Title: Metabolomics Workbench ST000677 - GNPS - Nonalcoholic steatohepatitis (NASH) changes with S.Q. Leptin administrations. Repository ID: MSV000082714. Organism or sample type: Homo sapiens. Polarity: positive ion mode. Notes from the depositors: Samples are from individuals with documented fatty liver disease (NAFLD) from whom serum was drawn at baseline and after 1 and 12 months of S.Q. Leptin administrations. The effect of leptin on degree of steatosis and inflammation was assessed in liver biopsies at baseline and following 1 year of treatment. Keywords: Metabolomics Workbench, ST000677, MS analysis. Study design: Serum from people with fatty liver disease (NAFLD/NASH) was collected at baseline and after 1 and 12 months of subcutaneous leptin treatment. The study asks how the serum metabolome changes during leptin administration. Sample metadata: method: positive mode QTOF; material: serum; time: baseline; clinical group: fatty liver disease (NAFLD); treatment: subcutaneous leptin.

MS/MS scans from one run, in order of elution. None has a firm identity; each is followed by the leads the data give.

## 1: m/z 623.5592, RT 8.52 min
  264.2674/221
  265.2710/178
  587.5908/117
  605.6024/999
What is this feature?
Best ion formula, uncertain: C39H75O5+. Much of the strong signal is not assigned to this ion.

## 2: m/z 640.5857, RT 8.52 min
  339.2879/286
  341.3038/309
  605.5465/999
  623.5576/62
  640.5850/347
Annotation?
Ion formula C39H78NO5+; adduct and structure open.

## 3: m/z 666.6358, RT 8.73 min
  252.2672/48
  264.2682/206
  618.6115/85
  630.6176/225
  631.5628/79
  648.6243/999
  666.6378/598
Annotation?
Best ion formula, uncertain: C42H84NO4+. A better scan would help confirm this.

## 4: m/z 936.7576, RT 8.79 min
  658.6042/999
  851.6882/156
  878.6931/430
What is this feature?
Best ion formula, uncertain: C59H102NO7+.
Fragment ions: m/z 658.6042 C47H78O+•; m/z 851.6882 C58H91O4+

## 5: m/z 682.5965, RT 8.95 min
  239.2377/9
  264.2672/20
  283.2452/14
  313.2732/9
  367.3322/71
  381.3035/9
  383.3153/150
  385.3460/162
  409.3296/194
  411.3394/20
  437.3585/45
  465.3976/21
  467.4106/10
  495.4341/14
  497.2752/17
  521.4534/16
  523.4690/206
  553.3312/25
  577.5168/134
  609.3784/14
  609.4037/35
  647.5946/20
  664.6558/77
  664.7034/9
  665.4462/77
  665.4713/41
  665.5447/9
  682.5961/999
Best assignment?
Ion formula C41H80NO6+; adduct and structure open. A better scan would help confirm this.

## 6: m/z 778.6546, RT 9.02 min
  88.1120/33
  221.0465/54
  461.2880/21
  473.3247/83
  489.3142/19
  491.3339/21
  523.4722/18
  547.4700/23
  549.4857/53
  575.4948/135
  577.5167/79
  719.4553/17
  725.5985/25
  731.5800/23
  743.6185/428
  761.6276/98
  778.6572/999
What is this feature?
Neutral losses: H2O + NH3 to 743.6185. By mass alone: 88.1120 C5H14N+. No confident formula. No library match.

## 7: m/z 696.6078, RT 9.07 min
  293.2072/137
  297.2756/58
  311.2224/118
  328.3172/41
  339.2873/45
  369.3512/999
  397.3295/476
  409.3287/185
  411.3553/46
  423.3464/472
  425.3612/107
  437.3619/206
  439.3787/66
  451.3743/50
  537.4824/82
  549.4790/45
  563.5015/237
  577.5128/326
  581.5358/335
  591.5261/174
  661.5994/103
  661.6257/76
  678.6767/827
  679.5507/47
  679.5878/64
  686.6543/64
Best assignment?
Best ion formula, uncertain: C42H82NO6+. A better scan would help confirm this. (p = 0.73).
Fragment ions: m/z 311.2224 C18H31O4+; m/z 369.3512 C27H45+; m/z 397.3295 C24H45O4+; m/z 423.3464 C26H47O4+; m/z 425.3612 C26H49O4+; m/z 437.3619 C27H49O4+; m/z 439.3787 C27H51O4+; m/z 563.5015 C36H67O4+; m/z 661.5994 C42H79NO4+•; m/z 679.5878 C42H79O6+

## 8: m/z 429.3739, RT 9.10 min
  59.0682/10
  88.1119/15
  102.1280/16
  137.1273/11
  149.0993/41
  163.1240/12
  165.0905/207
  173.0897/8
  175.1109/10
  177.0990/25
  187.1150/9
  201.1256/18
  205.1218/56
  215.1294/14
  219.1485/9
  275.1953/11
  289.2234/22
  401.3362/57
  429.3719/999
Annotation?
By mass alone: 102.1280 C6H16N+, 88.1119 C5H14N+. No confident formula. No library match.

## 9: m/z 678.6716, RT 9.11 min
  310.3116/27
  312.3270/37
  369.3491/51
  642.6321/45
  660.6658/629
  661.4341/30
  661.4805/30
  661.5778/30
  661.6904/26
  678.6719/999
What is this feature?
Neutral losses: H2O to 660.6658. Formula candidates: C44H88NO3+ (score 0.72, explains 41%). Assuming C44H88NO3+: peaks explained: 660.6658 C44H86NO2+, 312.3270 C20H42NO+, 310.3116 C20H40NO+. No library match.

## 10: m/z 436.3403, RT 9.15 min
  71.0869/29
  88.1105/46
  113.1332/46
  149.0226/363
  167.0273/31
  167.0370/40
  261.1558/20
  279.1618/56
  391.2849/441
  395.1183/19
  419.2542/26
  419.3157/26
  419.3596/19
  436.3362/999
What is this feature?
Neutral losses: C2H7N to 391.2849. By mass alone: 113.1332 C8H17+. No confident formula. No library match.

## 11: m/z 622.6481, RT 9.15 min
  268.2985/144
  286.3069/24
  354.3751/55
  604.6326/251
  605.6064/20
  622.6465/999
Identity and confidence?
Ion formula C41H84NO2+; adduct and structure open. A better scan would help confirm this.

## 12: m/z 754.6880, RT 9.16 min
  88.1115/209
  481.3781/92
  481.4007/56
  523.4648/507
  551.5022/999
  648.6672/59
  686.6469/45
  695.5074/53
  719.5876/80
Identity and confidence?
Ion formula C46H92NO6+; adduct and structure open. Class: Glycerolipids. A better scan would help confirm this. (p = 0.96).
Fragment ions: m/z 551.5022 C35H67O4+; m/z 648.6672 C43H86NO2+; m/z 686.6469 C45H84NO3+

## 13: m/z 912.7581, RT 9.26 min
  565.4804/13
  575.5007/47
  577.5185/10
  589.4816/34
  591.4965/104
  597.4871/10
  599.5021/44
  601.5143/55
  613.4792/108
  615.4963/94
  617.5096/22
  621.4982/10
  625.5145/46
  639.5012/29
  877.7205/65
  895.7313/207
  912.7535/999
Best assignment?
No confident formula. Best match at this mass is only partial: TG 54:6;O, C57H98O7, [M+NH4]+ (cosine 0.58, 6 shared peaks).

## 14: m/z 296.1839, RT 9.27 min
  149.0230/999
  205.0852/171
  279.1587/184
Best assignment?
[M+NH4]+ of C16H22O4; probably Dibutyl phthalate, CCCCOC(=O)c1ccccc1C(=O)OCCCC or a near isomer. Class: Benzene and substituted derivatives. (p = 0.90).
Possible structures for C16H22O4 [M+NH4]+ (probability): Dibutyl phthalate, CCCCOC(=O)c1ccccc1C(=O)OCCCC (45%); Diisobutyl phthalate, CC(C)COC(=O)c1ccccc1C(=O)OCC(C)C (3%); other (52%)
Fragment ions: m/z 149.0230 C8H5O3+; m/z 279.1587 C16H23O4+

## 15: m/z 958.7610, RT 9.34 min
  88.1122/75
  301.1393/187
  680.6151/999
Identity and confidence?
Best ion formula, uncertain: C56H105NNaO9+. Another ion of the same compound would help confirm this. (p = 0.70).
Fragment ions: m/z 88.1122 C5H14N+

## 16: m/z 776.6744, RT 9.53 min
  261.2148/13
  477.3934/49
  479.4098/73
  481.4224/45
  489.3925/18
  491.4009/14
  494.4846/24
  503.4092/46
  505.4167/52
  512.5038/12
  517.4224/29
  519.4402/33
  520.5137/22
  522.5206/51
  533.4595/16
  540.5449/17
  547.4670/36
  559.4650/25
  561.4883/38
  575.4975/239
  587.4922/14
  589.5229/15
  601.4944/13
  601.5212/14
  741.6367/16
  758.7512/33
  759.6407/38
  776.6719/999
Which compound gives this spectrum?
Ion formula C48H90NO6+; adduct and structure open.

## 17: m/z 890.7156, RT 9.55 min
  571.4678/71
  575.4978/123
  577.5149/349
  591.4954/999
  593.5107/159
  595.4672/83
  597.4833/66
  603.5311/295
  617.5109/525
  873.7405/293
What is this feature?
Best ion formula, uncertain: C57H94NO6+.

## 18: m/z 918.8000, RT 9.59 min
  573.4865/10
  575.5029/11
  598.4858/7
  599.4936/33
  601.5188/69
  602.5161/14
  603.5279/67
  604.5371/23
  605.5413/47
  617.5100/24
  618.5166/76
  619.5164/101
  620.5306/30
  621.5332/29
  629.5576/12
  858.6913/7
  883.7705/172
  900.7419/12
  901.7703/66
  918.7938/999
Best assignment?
Best ion formula, uncertain: C57H106NO7+. What was isolated is the M+2 isotope of that ion.

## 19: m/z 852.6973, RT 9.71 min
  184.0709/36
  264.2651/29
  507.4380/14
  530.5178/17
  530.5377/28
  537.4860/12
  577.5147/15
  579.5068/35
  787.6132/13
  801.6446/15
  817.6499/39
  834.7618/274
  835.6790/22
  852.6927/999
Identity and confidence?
Best ion formula, uncertain: C54H92NO6+. What was isolated is the M+2 isotope of that ion.
